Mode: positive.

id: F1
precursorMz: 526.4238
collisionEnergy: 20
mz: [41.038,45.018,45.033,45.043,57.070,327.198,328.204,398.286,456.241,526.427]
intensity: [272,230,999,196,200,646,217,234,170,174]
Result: By mass alone: 57.070 C4H9+, 45.033 C2H5O+, 41.038 C3H5+. No confident formula. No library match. RT 1048 s.

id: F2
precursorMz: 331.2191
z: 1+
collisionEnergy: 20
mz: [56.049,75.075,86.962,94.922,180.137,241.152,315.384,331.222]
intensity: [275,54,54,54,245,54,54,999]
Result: By mass alone: 56.049 C3H6N+. Tentative formulas, best first: C16H31N2O5+ 0.09. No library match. RT 1045 s.

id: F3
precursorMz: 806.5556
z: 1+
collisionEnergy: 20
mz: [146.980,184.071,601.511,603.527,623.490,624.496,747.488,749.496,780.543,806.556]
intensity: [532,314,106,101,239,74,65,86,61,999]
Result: Mass differences fit C3H9N to 747.488. Ion formula probably C46H79NO8P+. The selected precursor is its M+2 isotope peak. Estimated probability 0.55. RT 1049 s.

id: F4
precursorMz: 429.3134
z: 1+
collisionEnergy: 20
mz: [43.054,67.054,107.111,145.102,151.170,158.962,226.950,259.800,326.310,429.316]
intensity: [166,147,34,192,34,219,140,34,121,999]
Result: By mass alone: 67.054 C5H7+, 43.054 C3H7+. No confident formula. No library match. RT 1047 s.

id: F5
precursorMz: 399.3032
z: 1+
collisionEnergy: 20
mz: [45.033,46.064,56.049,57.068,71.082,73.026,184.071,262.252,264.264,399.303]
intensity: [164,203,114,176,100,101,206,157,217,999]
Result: By mass alone: 57.068 C4H9+, 46.064 C2H8N+, 45.033 C2H5O+. No confident formula. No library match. RT 1045 s.

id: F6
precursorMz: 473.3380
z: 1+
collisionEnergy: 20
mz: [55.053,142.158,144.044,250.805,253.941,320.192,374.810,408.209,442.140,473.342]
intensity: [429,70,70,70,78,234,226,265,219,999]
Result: By mass alone: 142.158 C9H20N+, 55.053 C4H7+. No confident formula. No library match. RT 1046 s.

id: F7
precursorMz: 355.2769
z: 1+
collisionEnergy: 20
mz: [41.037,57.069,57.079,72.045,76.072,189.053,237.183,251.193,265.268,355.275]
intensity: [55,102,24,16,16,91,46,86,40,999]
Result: By mass alone: 72.045 C3H6NO+, 57.069 C4H9+, 41.037 C3H5+. No confident formula. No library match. RT 1044 s.

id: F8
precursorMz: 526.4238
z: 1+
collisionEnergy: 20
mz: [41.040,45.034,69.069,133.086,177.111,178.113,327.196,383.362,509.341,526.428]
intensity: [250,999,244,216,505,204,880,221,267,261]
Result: Ion formula probably C27H60NO8+. This spectrum alone may not be enough to confirm it. Estimated probability 0.60. RT 1046 s.
Candidates for C27H56O8 [M+NH4]+, with the chance of each: CCCCCCCCCCCCCOCCOCCOCCOCCOCCOCCOCCO, p=0.06; CCCCCCCCCCCC(C)OCCOCCOCCOCCOCCOCCOCCO (in silico), p=0.05; CC(C)CCCCCCCCCCOCCOCCOCCOCCOCCOCCOCCO, p=0.03; something else, p=0.86

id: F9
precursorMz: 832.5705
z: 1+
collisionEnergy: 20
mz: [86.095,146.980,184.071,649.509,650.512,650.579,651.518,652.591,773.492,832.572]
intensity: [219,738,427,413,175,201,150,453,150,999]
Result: Mass differences fit C3H9N to 773.492. By mass alone: 86.095 C5H12N+. No confident formula. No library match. RT 1042 s.

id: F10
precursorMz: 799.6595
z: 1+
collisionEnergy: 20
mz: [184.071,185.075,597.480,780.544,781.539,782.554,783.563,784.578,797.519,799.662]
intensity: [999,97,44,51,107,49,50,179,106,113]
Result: Probably SM 41:2;O2, C46H91N2O6P, as [M+H]+. Estimated probability 0.74. The spectrum may be mixed. RT 1048 s.

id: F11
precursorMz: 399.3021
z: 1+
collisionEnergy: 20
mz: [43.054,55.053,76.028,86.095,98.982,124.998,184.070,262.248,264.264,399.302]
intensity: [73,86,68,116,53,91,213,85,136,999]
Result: By mass alone: 86.095 C5H12N+, 55.053 C4H7+, 43.054 C3H7+. Often a marker: 86.095 (leucine or isoleucine immonium); isomers are possible. No confident formula. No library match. RT 1046 s.

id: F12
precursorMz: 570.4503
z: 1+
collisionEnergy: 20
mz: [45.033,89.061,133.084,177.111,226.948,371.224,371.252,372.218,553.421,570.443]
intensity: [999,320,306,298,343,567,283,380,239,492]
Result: Mass differences fit NH3 to 553.421. By mass alone: 89.061 C4H9O2+, 45.033 C2H5O+. Often a marker: 89.061 (polyethylene glycol unit); isomers are possible. No confident formula. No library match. RT 1048 s.

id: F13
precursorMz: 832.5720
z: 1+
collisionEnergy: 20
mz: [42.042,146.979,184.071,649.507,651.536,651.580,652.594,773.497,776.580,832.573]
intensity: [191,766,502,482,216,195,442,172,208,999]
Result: Mass differences fit C3H9N to 773.497. Ion formula probably C46H84NNaO8P+. This scan alone may not settle the call. Estimated probability 0.64. RT 1042 s.

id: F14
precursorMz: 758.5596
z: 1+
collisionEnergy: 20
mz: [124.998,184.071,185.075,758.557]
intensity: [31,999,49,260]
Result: Probably PC 34:2, C42H80NO8P, as [M+H]+. This scan alone may not settle the call. Estimated probability 0.90. RT 1044 s.

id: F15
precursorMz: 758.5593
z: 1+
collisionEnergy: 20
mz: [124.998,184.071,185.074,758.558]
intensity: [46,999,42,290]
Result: Probably PC 34:2, C42H80NO8P, as [M+H]+. This scan alone may not settle the call. Estimated probability 0.86. RT 1045 s.

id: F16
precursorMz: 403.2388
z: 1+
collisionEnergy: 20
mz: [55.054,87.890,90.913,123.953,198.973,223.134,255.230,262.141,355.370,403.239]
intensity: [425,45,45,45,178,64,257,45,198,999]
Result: Ion formula probably C22H36NaO5+. This scan alone may not settle the call. Estimated probability 0.77. RT 1044 s.
Candidates for C22H36O5 [M+Na]+, with the chance of each: Limaprost, CCCCC(C)CC(O)C=CC1C(O)CC(=O)C1CCCCC=CC(=O)O, p=0.15; something else, p=0.85

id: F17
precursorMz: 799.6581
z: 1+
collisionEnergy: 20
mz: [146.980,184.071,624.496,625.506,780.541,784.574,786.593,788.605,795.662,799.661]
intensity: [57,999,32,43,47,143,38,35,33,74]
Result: Probably SM 41:2;O2, C46H91N2O6P, as [M+H]+. Estimated probability 0.75. The spectrum may be mixed. RT 1043 s.

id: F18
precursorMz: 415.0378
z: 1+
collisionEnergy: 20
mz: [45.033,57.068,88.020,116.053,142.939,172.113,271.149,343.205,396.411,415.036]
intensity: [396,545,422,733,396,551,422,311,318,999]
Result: By mass alone: 57.068 C4H9+, 45.033 C2H5O+. No confident formula. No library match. RT 1048 s.

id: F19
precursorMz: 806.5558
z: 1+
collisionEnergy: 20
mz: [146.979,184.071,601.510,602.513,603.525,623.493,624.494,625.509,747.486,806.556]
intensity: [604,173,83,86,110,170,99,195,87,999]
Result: Mass differences fit C3H9N to 747.486. Ion formula probably C46H79NO8P+. The selected precursor is its M+2 isotope peak. Estimated probability 0.50. RT 1047 s.

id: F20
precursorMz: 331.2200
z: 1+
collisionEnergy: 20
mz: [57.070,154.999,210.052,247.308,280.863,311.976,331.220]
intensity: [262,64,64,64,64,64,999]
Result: By mass alone: 57.070 C4H9+. Tentative formulas, best first: C16H31N2O5+ 0.11. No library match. RT 1044 s.

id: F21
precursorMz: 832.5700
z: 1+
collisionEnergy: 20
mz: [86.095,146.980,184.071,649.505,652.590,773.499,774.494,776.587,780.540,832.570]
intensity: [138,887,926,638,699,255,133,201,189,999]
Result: Mass differences fit C3H9N to 773.499. By mass alone: 86.095 C5H12N+. No confident formula. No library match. RT 1041 s.

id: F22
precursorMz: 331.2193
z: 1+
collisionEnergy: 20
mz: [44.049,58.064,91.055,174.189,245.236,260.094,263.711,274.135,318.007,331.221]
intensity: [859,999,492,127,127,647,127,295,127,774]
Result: By mass alone: 58.064 C3H8N+, 44.049 C2H6N+. No confident formula. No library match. RT 1043 s.

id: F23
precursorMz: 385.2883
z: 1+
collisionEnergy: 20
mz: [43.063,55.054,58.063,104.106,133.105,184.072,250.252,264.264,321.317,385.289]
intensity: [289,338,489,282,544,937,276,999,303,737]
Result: By mass alone: 104.106 C5H14NO+, 58.063 C3H8N+, 55.054 C4H7+. Often a marker: 104.106 (choline); isomers are possible. No confident formula. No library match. The spectrum may be mixed. RT 1047 s.

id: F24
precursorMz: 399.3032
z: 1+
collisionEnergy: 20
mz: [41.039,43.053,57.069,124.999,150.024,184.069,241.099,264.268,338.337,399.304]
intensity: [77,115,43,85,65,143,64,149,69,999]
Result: By mass alone: 57.069 C4H9+, 43.053 C3H7+, 41.039 C3H5+. No confident formula. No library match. RT 1045 s.

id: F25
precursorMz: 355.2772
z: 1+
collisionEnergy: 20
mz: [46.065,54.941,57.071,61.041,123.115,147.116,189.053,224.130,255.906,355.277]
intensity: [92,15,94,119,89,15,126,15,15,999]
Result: By mass alone: 57.071 C4H9+, 46.065 C2H8N+. No confident formula. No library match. RT 1045 s.

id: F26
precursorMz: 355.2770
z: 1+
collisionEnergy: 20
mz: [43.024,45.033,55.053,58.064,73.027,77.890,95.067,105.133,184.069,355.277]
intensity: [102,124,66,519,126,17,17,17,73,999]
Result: By mass alone: 73.027 C3H5O2+, 58.064 C3H8N+, 45.033 C2H5O+. No confident formula. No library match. RT 1045 s.

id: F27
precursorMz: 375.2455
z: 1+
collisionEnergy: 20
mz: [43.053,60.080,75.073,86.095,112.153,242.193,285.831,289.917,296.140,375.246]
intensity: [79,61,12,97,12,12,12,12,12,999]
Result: By mass alone: 86.095 C5H12N+, 60.080 C3H10N+, 43.053 C3H7+. Often a marker: 86.095 (leucine or isoleucine immonium); isomers are possible. Tentative formulas, best first: C18H35N2O6+ 0.10; C22H35N2OS+ 0.10. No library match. RT 1041 s.

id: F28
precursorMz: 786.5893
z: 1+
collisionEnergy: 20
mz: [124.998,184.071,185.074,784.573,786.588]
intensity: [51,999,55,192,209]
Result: Ion formula probably C44H85NO8P+. Class: Glycerophospholipids. This scan alone may not settle the call. Estimated probability 0.88. RT 1042 s.

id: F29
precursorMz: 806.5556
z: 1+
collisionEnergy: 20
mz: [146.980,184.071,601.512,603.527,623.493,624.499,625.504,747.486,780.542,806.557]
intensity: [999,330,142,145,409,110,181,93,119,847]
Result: Ion formula probably C46H79NO8P+. The selected precursor is its M+2 isotope peak. RT 1048 s.

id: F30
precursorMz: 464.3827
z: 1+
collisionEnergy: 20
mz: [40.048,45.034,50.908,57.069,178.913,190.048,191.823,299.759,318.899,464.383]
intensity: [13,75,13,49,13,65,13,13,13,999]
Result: By mass alone: 57.069 C4H9+, 45.034 C2H5O+. No confident formula. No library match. RT 1043 s.

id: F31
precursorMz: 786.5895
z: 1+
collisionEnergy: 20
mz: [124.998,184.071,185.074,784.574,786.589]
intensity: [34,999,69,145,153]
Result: Ion formula C44H85NO8P+; adduct and structure open. Class: Glycerophospholipids. This scan alone may not settle the call. Estimated probability 0.96. RT 1042 s.

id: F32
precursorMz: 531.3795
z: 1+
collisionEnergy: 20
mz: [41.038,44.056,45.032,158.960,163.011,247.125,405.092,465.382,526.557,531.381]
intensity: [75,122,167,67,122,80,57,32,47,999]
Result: By mass alone: 45.032 C2H5O+, 41.038 C3H5+. No confident formula. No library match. RT 1042 s.

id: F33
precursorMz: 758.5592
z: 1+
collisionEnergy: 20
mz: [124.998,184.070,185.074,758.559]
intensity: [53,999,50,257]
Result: A weak lead: PC 34:2, C42H80NO8P, [M+H]+. This scan alone may not settle the call. Estimated probability 0.50. RT 1043 s.

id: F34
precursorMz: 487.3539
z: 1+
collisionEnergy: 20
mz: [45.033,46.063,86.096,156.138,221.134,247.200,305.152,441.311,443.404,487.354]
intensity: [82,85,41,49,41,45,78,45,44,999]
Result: Mass differences fit C2H6O to 441.311. By mass alone: 86.096 C5H12N+, 46.063 C2H8N+, 45.033 C2H5O+. Often a marker: 86.096 (leucine or isoleucine immonium); isomers are possible. Tentative formulas, best first: C26H51N2O4S+ 0.21. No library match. RT 1048 s.

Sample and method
Organism: Homo sapiens
Acquired on: Bruker TIMS tof MS
Extract: FASP filtrate
Material: urine
Sample metadata: factor: Metabolite peak Area; sample source: Urine; chromatography: Reversed phase; Bruker Intensity Solo 1.8 C18-2 (2.1 × 100 mm 1.8 μm 90 Å)
Dataset: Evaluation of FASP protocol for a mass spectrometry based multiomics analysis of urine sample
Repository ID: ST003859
